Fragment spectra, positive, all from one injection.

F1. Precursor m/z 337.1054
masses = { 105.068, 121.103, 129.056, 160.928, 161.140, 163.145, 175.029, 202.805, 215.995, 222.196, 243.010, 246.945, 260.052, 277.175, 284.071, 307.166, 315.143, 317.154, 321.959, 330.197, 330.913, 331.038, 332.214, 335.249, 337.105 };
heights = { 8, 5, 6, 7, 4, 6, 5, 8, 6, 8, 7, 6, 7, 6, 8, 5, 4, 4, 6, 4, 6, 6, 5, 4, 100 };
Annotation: Ion formula probably C18H18NaO5+. This ion alone may not settle the call. Retention 5.6 min.

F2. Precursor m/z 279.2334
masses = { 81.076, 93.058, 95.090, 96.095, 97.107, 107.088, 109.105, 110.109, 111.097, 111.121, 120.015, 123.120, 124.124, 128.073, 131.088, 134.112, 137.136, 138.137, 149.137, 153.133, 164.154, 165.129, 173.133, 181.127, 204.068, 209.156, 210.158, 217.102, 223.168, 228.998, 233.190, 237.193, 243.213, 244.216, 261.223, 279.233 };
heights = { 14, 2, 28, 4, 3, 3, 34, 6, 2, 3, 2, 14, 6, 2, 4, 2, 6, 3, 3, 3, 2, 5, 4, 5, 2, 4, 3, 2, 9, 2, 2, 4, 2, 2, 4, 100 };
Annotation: The ion is C18H31O2+. Retention 5.6 min.

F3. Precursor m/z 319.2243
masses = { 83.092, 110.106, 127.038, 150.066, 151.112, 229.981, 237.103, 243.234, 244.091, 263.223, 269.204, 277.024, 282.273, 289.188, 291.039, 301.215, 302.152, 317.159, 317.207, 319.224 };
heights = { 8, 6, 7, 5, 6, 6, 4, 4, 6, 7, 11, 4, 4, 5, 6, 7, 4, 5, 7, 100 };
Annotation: Ion formula probably C20H31O3+. A better scan would help confirm this. Retention 5.6 min.

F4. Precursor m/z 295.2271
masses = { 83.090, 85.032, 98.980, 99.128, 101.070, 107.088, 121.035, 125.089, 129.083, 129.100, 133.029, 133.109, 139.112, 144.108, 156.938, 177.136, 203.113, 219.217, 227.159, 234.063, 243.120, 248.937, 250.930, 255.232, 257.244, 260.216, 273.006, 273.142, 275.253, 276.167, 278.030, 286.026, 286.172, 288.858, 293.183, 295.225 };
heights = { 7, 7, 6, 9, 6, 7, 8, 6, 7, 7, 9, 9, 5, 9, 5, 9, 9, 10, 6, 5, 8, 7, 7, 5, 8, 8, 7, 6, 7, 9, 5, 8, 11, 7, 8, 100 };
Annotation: Ion formula probably C18H31O3+. Retention 5.7 min.

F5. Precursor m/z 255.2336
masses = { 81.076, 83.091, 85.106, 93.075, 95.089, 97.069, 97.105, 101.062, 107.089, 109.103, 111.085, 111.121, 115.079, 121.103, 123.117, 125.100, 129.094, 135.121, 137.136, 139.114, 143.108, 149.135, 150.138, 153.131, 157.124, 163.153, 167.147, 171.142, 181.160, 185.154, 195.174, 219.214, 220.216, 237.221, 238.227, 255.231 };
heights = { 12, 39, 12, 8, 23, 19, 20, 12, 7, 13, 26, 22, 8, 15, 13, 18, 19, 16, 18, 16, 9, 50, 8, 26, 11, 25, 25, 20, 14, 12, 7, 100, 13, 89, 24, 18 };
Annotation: Ion formula probably C16H31O2+. A better scan would help confirm this. Some main peaks are unassigned, so the spectrum may be mixed. Retention 5.7 min.

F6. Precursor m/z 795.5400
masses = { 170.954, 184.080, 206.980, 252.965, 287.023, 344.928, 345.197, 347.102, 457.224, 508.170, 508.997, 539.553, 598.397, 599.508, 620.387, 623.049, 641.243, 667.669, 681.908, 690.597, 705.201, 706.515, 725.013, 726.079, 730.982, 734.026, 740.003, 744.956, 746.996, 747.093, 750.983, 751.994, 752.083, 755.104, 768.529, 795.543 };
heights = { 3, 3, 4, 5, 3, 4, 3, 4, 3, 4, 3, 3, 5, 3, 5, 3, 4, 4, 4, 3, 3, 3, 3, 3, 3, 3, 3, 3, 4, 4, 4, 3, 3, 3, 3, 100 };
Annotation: Ion formula probably C39H80NaO14+. This ion alone may not settle the call. Retention 5.7 min.

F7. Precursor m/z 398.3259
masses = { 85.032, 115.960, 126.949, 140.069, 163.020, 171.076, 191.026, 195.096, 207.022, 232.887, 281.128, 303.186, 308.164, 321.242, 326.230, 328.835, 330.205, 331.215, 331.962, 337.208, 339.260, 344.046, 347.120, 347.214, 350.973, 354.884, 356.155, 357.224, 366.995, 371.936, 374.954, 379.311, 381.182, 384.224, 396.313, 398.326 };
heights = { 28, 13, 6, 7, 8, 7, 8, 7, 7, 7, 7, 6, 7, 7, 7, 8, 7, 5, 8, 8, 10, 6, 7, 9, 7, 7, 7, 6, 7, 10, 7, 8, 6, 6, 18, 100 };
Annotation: Ion formula probably C23H44NO4+. A better scan would help confirm this. Retention 5.7 min.

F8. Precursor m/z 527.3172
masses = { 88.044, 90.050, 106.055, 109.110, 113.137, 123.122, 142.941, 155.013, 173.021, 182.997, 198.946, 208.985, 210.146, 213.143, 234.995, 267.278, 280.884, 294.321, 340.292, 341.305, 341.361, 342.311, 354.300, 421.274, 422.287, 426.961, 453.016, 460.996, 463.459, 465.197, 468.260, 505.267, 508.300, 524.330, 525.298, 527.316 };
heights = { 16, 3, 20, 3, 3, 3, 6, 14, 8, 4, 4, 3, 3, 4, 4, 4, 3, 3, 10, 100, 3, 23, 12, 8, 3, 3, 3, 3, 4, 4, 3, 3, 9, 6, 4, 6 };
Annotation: A weak lead: LPS 18:0, C24H48NO9P, [M+H]+. What was isolated is the M+1 isotope of that ion. Confidence 0.66. Retention 5.8 min.

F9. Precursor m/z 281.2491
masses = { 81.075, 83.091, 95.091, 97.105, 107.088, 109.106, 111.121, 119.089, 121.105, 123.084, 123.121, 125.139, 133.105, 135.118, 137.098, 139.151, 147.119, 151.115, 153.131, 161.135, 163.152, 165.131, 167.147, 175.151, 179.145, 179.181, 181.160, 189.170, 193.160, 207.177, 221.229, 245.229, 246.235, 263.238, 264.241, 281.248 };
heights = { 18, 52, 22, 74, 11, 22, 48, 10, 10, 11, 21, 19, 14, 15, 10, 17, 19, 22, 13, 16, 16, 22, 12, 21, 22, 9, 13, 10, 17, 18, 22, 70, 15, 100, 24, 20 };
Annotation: The ion is C18H33O2+. A better scan would help confirm this. Some main peaks are unassigned, so the spectrum may be mixed. Retention 5.9 min.

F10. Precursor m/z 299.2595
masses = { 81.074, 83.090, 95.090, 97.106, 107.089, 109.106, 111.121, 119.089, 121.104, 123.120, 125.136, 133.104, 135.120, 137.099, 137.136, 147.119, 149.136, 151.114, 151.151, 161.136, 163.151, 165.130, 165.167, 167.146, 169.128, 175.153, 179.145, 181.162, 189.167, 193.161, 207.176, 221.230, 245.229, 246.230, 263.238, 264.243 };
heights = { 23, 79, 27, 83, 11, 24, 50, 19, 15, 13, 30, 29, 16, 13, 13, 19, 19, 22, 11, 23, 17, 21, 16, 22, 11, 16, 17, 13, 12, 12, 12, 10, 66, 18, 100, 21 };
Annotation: The ion is C18H35O3+. A better scan would help confirm this. Some main peaks are unassigned, so the spectrum may be mixed. Retention 5.9 min.

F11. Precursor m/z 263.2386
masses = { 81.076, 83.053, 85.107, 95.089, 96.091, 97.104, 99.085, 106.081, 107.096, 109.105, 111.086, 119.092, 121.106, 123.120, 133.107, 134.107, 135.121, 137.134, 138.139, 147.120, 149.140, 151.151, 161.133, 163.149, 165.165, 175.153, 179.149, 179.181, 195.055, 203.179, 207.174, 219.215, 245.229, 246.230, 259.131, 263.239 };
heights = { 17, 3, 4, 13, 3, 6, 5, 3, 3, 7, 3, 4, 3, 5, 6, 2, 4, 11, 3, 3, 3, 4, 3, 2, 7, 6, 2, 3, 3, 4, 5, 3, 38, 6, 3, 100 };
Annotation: The ion is C18H31O+. Retention 6.0 min.

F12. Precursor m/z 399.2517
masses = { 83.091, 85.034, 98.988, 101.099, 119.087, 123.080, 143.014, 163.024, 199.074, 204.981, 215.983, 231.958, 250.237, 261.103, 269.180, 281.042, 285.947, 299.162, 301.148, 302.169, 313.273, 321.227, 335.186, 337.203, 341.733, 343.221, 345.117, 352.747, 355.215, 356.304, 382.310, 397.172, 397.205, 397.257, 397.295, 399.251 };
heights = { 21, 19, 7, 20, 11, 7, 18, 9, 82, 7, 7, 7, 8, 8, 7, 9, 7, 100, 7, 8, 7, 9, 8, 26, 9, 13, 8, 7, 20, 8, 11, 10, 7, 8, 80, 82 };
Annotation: Tentatively Tri(butoxyethyl)phosphate, CCCCOCCOP(=O)(OCCOCCCC)OCCOCCCC or a related isomer (C18H39O7P, [M+H]+). Retention 6.0 min.

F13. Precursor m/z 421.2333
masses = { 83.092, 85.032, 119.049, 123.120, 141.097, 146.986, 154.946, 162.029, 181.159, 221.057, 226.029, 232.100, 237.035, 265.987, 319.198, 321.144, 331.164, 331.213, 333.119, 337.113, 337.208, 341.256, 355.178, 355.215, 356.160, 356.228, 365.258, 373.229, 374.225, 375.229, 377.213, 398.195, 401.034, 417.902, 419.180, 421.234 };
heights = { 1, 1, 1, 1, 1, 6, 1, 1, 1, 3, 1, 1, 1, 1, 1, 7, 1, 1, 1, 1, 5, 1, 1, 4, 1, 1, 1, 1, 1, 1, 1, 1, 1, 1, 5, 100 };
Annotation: Tentatively Tri(butoxyethyl)phosphate, CCCCOCCOP(=O)(OCCOCCCC)OCCOCCCC (C18H39O7P, [M+Na]+). Retention 6.0 min.

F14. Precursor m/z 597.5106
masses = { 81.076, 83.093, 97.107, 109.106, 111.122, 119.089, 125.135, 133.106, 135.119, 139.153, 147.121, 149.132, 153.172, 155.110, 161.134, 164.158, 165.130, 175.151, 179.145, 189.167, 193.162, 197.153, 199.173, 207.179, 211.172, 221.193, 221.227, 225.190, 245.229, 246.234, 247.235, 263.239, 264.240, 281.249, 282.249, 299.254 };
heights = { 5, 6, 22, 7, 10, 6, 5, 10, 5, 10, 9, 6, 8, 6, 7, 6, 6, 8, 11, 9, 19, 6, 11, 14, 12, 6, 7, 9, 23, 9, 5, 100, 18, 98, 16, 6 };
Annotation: The ion is C36H69O6+. A better scan would help confirm this. Confidence 0.92. Retention 6.0 min.
Peak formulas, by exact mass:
- 281.249 C18H33O2+
- 263.239 C18H31O+
- 221.227 C16H29+
- 197.153 C12H21O2+
- 161.134 C12H17+
- 149.132 C11H17+

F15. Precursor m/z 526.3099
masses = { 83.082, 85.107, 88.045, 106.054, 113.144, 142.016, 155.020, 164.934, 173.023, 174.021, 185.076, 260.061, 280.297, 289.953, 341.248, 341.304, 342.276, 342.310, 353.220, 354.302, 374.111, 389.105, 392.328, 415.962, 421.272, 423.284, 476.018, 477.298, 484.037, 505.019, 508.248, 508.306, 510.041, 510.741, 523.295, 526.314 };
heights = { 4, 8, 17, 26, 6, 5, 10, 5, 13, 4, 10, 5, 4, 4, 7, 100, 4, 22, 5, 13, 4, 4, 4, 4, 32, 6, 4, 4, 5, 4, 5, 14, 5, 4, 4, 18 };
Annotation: A weak lead: LPS 18:0, C24H48NO9P, [M+H]+. A better scan would help confirm this. Confidence 0.66. Retention 6.1 min.
Peak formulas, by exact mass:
- 526.314 C24H49NO9P+ (precursor)
- 508.306 C24H47NO8P+ loss of H2O
- 423.284 C21H44O6P+
- 421.272 C21H42O6P+
- 354.302 C21H40NO3+
- 341.304 C21H41O3+
- 341.248 C23H33O2+

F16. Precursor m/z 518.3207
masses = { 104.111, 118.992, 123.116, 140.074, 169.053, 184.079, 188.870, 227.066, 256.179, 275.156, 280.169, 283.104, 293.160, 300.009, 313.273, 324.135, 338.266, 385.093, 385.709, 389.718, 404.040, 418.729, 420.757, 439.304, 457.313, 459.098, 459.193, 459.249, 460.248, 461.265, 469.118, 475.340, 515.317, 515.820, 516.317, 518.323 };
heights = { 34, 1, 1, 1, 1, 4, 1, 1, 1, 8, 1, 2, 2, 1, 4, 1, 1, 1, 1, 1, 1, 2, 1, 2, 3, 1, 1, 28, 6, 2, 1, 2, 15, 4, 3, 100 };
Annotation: The ion is C24H50NNaO7P+. Retention 6.1 min.

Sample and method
Species: Homo sapiens
MS platform: impact
Preparation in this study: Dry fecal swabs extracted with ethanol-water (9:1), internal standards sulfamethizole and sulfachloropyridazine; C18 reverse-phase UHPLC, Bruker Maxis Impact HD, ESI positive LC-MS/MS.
Material: feces
Clinical group: healthy
Method: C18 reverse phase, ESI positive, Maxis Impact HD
Extract: ethanol-water (9:1)
Time: day 0
Project: Malawi Legume Study
Accession: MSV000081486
